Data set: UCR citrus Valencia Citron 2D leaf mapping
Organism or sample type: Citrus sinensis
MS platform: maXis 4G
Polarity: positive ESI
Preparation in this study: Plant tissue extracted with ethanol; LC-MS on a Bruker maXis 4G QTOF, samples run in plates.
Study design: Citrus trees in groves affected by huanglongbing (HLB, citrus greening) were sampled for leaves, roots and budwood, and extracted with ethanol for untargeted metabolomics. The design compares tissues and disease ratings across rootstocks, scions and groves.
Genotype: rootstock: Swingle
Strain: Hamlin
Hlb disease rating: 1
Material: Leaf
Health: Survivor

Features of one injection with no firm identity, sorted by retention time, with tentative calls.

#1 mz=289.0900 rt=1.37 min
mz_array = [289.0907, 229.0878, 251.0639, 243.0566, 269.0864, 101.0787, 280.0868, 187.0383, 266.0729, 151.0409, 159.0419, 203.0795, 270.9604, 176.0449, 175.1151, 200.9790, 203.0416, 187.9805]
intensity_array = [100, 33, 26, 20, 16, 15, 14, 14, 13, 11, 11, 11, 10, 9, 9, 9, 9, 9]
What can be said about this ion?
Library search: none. No confident formula. Neutral losses: HF to 269.0864.

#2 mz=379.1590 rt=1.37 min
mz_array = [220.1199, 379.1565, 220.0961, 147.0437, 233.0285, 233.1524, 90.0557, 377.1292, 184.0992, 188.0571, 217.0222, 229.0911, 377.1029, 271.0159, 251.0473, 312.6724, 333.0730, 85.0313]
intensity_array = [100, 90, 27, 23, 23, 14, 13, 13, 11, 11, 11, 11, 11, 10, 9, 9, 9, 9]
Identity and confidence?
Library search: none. No confident formula. Low-mass fragments fit 90.0557 C3H8NO2+.

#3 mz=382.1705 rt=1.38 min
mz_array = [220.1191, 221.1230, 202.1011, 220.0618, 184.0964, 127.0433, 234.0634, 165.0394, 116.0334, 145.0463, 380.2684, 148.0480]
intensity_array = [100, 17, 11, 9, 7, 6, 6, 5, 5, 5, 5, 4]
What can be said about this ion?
Tentatively CC(C)(COC1OC(CO)C(O)C(O)C1O)C(O)C(=O)NCCC(=O)O or a related isomer (C15H27NO10, [M+H]+). A better scan would help confirm this. Estimated probability 0.52.
Peaks: 116.0334 C4H6NO3+; 165.0394 C5H9O6+; 184.0964 C9H14NO3+; 220.1191 C9H18NO5+; 234.0634 C8H12NO7+
Structure candidates for C15H27NO10 [M+H]+, most likely first: CC(C)(COC1OC(CO)C(O)C(O)C1O)C(O)C(=O)NCCC(=O)O: 0.21; none of these: 0.79

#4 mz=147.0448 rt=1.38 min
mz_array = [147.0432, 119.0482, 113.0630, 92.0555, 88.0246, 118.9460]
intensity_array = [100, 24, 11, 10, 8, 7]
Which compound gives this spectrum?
Ion formula C9H7O2+; adduct and structure open. A better scan would help confirm this.

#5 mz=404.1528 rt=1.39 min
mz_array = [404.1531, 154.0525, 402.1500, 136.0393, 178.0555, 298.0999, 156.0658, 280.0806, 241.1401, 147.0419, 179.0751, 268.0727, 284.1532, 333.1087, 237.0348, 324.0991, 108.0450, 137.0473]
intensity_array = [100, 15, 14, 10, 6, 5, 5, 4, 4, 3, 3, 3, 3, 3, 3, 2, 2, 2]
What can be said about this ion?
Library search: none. No confident formula.

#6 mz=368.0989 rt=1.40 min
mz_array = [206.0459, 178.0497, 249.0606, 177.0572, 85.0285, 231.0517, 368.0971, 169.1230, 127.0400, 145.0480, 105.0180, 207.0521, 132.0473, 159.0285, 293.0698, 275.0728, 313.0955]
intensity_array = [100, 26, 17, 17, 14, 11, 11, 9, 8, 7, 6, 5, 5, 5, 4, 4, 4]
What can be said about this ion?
Likely formula C16H17NO9 ([M+H]+, ion C16H18NO9+). A better scan would help confirm this. Estimated probability 0.92.
Peaks: 85.0285 C4H5O2+; 105.0180 C3H5O4+; 127.0400 C6H7O3+; 159.0285 C6H7O5+; 178.0497 C9H8NO3+; 206.0459 C10H8NO4+; 231.0517 C9H11O7+; 249.0606 C9H13O8+; 313.0955 C14H17O8+ (C2HNO lost); 368.0971 C16H18NO9+ (precursor)
Structure candidates for C16H17NO9 [M+H]+, most likely first: Xanthurenate-8-O-glucoside, O=C(O)c1cc(O)c2cccc(OC3OC(CO)C(O)C(O)C3O)c2n1: 0.15; none of these: 0.85

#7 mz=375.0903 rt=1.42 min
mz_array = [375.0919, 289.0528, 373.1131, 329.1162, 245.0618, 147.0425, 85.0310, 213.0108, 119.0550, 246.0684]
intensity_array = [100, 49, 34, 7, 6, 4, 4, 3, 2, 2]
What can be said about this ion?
Likely formula C13H20O11 ([M+Na]+, ion C13H20NaO11+). A better scan would help confirm this. Estimated probability 0.75.
Peaks: 147.0425 C7H8NaO2+; 289.0528 C9H14NaO9+ (C4H6O2 lost); 375.0919 C13H20NaO11+ (precursor)
Structure candidates for C13H20O11 [M+Na]+, most likely first: CC(C)(OC1OC(COC(=O)CC(=O)O)C(O)C(O)C1O)C(=O)O (in silico): 0.10; none of these: 0.90

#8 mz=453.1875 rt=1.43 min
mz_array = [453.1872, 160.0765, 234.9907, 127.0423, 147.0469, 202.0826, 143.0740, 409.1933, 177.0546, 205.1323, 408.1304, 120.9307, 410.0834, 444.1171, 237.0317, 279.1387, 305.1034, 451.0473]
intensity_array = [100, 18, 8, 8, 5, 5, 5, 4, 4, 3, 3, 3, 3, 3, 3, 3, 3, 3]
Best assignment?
Likely formula C21H28N2O9 ([M+H]+, ion C21H29N2O9+). A better scan would help confirm this. Estimated probability 0.90.
Peaks: 160.0765 C10H10NO+; 177.0546 C10H9O3+; 279.1387 C19H19O2+; 305.1034 C16H17O6+; 408.1304 C19H22NO9+ (C2H7N lost); 453.1872 C21H29N2O9+ (precursor)

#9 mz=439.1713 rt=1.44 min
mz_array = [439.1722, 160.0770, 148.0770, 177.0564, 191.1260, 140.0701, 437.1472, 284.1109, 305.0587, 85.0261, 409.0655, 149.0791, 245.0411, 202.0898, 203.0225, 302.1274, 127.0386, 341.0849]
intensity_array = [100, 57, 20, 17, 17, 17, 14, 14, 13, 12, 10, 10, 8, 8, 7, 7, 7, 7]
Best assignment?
Likely formula C20H26N2O9 ([M+H]+, ion C20H27N2O9+). A better scan would help confirm this. Estimated probability 0.91.
Peaks: 127.0386 C6H7O3+; 140.0701 C7H10NO2+; 148.0770 C9H10NO+; 160.0770 C10H10NO+; 177.0564 C10H9O3+; 245.0411 C8H9N2O7+; 439.1722 C20H27N2O9+ (precursor)
Structure candidates for C20H26N2O9 [M+H]+, most likely first: CNCCc1c[nH]c2ccc(OC3OC(COC(=O)CC(=O)O)C(O)C(O)C3O)cc12 (in silico): 0.16; none of these: 0.84

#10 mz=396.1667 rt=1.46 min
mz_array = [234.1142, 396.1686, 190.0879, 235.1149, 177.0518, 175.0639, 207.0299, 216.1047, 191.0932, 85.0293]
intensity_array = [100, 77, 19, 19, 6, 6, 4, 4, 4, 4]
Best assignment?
Likely formula C19H25NO8 ([M+H]+, ion C19H26NO8+). Estimated probability 0.86.
Peaks: 85.0293 C4H5O2+; 190.0879 C11H12NO2+; 207.0299 C10H7O5+; 216.1047 C13H14NO2+; 234.1142 C13H16NO3+; 396.1686 C19H26NO8+ (precursor)
Structure candidates for C19H25NO8 [M+H]+, most likely first: CC(O)Cc1cc(=O)c2cc(OC3OC(CO)C(O)C(O)C3O)ccc2n1C (in silico): 0.12; none of these: 0.88

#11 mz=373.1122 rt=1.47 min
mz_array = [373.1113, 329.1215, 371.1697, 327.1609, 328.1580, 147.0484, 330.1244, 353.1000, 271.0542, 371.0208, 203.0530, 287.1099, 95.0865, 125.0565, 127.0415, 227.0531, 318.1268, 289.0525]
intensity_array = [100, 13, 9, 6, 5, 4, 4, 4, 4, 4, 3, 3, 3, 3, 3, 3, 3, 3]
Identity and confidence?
Ion formula probably C14H22NaO10+. A better scan would help confirm this.

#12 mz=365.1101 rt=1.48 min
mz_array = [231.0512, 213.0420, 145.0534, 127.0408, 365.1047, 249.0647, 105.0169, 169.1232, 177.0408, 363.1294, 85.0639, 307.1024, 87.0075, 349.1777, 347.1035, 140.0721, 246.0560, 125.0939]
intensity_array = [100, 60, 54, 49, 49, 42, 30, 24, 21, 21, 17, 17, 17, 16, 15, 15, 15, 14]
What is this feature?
Ion formula probably C14H21O11+. A better scan would help confirm this.

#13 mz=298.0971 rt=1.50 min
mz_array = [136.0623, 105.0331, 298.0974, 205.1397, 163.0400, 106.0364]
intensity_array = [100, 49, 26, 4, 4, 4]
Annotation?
Likely 5'-methylthioadenosine, CSCC1OC(n2cnc3c(N)ncnc32)C(O)C1O (C11H15N5O3S, [M+H]+). Estimated probability 0.76.
Peaks: 105.0331 C7H5O+; 136.0623 C5H6N5+ protonated adenine; 298.0974 C11H16N5O3S+ (precursor)
Structure candidates for C11H15N5O3S [M+H]+, most likely first: 5'-methylthioadenosine, CSCC1OC(n2cnc3c(N)ncnc32)C(O)C1O: 0.76; none of these: 0.24

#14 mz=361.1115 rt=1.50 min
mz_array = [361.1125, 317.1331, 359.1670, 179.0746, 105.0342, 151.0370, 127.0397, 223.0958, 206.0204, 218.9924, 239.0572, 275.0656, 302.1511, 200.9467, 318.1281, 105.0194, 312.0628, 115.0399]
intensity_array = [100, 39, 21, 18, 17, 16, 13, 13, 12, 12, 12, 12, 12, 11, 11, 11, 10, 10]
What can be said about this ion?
Ion formula probably C15H21O10+. The call may need more than this one scan.

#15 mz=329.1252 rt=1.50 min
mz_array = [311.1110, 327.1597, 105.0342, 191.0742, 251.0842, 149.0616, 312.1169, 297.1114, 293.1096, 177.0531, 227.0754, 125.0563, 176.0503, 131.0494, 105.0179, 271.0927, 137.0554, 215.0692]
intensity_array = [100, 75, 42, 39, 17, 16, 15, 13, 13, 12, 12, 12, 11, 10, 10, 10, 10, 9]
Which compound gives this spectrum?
Ion formula probably C15H21O8+. A better scan would help confirm this.

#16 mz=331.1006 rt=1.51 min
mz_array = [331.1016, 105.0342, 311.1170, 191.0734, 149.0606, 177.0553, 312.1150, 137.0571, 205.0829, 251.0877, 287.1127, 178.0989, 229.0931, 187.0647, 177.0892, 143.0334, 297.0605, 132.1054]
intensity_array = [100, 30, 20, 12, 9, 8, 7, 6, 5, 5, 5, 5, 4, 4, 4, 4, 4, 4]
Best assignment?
Likely formula C12H20O9 ([M+Na]+, ion C12H20NaO9+). Another ion of the same compound would help confirm this. Estimated probability 0.86.
Peaks: 105.0342 C7H5O+; 137.0571 C6H10NaO2+; 149.0606 C9H9O2+; 177.0553 C10H9O3+; 177.0892 C9H14NaO2+; 205.0829 C10H14NaO3+; 229.0931 C7H17O8+; 287.1127 C11H20NaO7+ (CO2 lost); 331.1016 C12H20NaO9+ (precursor)

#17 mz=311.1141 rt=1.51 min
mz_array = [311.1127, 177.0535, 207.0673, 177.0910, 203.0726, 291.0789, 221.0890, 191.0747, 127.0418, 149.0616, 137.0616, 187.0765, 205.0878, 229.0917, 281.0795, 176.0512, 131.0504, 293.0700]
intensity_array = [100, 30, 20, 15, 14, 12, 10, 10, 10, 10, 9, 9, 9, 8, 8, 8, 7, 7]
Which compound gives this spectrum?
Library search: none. Formula candidates: C16H15N4O3+ (score 0.36, explains 77%). Neutral losses: C6H10O5 to 149.0616, C6H12O6 to 131.0504.

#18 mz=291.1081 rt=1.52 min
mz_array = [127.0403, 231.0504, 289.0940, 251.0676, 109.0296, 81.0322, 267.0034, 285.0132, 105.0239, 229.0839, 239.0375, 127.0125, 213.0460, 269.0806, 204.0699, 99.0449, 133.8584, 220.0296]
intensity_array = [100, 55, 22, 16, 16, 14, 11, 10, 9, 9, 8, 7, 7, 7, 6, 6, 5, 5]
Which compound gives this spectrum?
Ion formula probably C12H19O8+. Estimated probability 0.75.
Peaks: 99.0449 C5H7O2+; 109.0296 C6H5O2+; 127.0403 C6H7O3+; 231.0504 C9H11O7+ (C3H8O lost)

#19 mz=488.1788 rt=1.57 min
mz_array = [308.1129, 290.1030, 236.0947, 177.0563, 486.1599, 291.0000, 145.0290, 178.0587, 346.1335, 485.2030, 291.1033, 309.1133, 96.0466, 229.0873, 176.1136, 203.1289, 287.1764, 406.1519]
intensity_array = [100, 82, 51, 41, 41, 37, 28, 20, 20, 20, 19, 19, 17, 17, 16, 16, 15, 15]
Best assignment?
Likely formula C21H29NO12 ([M+H]+, ion C21H30NO12+). A better scan would help confirm this. Estimated probability 0.79.
Peaks: 145.0290 C9H5O2+; 177.0563 C10H9O3+; 203.1289 C10H19O4+; 229.0873 C14H13O3+; 236.0947 C12H14NO4+; 290.1030 C15H16NO5+; 291.0000 C9H7O11+; 291.1033 C19H15O3+; 308.1129 C15H18NO6+; 346.1335 C11H24NO11+; 406.1519 C20H24NO8+ (CH6O4 lost)

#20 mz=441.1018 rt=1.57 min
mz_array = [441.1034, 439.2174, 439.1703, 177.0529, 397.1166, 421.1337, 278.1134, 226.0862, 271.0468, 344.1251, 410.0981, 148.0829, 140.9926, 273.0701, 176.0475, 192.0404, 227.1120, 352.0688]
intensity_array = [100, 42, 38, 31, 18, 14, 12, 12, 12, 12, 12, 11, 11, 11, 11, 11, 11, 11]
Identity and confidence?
Ion formula probably C17H22NaO12+. A better scan would help confirm this.

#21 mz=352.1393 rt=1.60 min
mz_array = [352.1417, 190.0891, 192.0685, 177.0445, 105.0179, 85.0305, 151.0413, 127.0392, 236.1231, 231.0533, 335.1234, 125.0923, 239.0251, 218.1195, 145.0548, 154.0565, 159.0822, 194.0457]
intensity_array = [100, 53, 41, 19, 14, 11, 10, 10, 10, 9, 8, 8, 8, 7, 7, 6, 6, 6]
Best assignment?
Ion formula C17H22NO7+; adduct and structure open. A better scan would help confirm this.

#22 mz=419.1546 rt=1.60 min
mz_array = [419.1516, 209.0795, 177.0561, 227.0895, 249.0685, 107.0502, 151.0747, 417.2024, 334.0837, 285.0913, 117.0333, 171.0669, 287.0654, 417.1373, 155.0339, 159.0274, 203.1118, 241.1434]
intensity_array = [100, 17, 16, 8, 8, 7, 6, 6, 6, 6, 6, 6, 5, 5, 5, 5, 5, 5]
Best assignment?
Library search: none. Formula candidates: C20H24FN4O3S+ (score 0.11, explains 95%).

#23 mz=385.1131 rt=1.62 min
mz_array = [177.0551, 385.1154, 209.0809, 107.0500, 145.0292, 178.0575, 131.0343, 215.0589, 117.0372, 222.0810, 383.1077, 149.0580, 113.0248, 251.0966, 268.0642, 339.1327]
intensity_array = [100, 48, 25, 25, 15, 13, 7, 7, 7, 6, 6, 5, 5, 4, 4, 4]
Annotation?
Likely formula C17H20O10 ([M+H]+, ion C17H21O10+). Estimated probability 0.86.
Peaks: 107.0500 C7H7O+; 113.0248 C5H5O3+; 131.0343 C5H7O4+; 145.0292 C9H5O2+; 177.0551 C10H9O3+; 209.0809 C11H13O4+; 385.1154 C17H21O10+ (precursor)
Structure candidates for C17H20O10 [M+H]+, most likely first: COC(=O)C=Cc1ccc(OC2OC(C(=O)O)C(O)C(O)C2O)c(OC)c1 (in silico): 0.16; none of these: 0.84

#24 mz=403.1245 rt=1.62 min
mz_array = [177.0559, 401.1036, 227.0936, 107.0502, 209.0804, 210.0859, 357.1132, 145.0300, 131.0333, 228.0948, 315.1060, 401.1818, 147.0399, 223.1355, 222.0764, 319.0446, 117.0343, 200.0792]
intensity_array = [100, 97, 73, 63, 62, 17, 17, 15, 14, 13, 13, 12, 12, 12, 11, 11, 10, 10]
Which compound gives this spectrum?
Ion formula probably C17H23O11+. A better scan would help confirm this. Estimated probability 0.71.
Peaks: 107.0502 C7H7O+; 117.0343 C8H5O+; 131.0333 C5H7O4+; 145.0300 C9H5O2+; 177.0559 C10H9O3+; 209.0804 C11H13O4+; 223.1355 C13H19O3+; 227.0936 C11H15O5+; 315.1060 C14H19O8+ (C3H4O3 lost); 319.0446 C15H11O8+ (C2H12O3 lost)

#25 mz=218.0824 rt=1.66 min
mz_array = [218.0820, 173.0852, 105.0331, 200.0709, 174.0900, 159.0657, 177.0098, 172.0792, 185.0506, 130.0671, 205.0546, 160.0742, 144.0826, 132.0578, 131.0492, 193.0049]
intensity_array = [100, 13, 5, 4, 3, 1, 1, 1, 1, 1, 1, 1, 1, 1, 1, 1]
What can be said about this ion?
Tentatively 2-(1-methyl-4-oxoquinolin-2-yl)acetic acid, Cn1c(CC(=O)O)cc(=O)c2ccccc21 (C12H11NO3, [M+H]+). Estimated probability 0.54.
Peaks: 105.0331 C7H5O+; 130.0671 C9H8N+ (C3H4O3 lost); 131.0492 C9H7O+ (C3H5NO2 lost); 144.0826 C10H10N+ (C2H2O3 lost); 200.0709 C12H10NO2+ (H2O lost); 218.0820 C12H12NO3+ (precursor)
Structure candidates for C12H11NO3 [M+H]+, most likely first: 2-(1-methyl-4-oxoquinolin-2-yl)acetic acid, Cn1c(CC(=O)O)cc(=O)c2ccccc21: 0.54; 2-(1-methyl-2-oxoquinolin-4-yl)acetic acid, Cn1c(=O)cc(CC(=O)O)c2ccccc21: 0.06; none of these: 0.40
